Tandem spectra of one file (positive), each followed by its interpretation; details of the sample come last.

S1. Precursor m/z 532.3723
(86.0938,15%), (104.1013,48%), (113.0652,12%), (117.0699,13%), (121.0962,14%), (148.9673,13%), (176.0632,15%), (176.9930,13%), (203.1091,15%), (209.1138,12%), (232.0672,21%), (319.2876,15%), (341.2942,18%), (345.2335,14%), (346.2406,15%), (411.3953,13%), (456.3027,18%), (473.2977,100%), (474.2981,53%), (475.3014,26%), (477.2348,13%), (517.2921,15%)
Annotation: Precursor loses C3H9N to 473.2977. Best ion formula, uncertain: C26H56NNaO6P+. Eluted at 456 s.

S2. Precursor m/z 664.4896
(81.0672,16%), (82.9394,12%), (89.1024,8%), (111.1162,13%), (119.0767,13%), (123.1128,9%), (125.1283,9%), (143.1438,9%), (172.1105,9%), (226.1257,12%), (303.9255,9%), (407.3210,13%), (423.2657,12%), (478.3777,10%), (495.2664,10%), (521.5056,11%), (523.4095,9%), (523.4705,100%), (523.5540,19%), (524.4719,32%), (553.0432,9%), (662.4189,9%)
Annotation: Precursor loses C2H8NO4P to 523.4705. Fragments: 523.4705 C33H63O4+, 111.1162 C8H15+. Best ion formula, uncertain: C35H71NO8P+. Eluted at 480 s.

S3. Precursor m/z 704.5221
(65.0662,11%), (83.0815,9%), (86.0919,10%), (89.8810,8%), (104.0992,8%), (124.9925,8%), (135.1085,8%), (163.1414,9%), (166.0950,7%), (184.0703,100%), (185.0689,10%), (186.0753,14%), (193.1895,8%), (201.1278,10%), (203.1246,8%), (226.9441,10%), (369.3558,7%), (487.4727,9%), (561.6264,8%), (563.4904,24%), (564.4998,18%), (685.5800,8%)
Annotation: Best ion formula, uncertain: C38H75NO8P+. Eluted at 770 s.

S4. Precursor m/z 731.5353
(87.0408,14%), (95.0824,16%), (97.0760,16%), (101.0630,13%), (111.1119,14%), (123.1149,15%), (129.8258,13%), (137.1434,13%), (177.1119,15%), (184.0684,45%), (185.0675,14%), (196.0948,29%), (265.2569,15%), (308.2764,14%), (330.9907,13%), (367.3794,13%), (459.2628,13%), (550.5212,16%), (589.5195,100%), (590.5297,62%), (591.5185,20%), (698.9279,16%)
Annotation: Best ion formula, uncertain: C40H77NO8P+. What was isolated is the M+1 isotope of that ion. Eluted at 670 s.

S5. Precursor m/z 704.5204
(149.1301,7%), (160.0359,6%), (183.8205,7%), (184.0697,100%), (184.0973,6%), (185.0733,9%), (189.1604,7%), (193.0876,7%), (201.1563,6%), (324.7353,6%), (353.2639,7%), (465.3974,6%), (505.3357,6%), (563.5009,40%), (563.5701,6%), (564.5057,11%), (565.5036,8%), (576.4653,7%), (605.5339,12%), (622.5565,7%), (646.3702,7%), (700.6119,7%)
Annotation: Precursor loses C2H8NO4P to 563.5009. The ion is C38H75NO8P+. Eluted at 717 s.

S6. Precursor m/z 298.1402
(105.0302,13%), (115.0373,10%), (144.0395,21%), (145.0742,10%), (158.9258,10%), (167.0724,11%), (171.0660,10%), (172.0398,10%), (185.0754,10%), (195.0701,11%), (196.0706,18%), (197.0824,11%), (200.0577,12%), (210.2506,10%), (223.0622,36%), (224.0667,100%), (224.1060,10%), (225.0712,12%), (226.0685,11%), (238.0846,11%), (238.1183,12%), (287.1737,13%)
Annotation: Precursor loses C2H4O2 to 238.1183. Formula: undetermined. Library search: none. Eluted at 343 s.

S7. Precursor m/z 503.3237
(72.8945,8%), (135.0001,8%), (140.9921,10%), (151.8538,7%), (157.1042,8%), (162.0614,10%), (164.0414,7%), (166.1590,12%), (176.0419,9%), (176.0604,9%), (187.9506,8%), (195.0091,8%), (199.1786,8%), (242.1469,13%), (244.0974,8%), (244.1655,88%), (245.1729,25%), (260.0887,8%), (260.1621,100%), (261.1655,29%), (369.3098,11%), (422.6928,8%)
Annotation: Fragments with one fitting formula: 166.1590 C11H20N+. Formula: undetermined. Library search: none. Eluted at 328 s.

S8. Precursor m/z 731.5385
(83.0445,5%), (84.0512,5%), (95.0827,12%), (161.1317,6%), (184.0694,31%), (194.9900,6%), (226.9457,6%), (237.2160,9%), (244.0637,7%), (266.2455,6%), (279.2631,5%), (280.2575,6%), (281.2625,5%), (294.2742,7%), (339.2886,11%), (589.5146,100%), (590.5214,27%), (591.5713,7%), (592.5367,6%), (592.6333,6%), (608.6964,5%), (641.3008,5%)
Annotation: Precursor loses C2H8NO4P to 590.5214. Best ion formula, uncertain: C40H77NO8P+. What was isolated is the M+1 isotope of that ion. Estimated probability 0.67. Eluted at 798 s.

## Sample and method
Organism listed for the study: Homo sapiens
Acquired on: maXis
Preparation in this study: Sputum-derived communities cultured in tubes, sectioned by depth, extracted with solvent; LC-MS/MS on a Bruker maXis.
Run details: material: sputum culture section; treatment: untreated
Dataset: 3D WinCF Tubes
Tags: cystic fibrosis
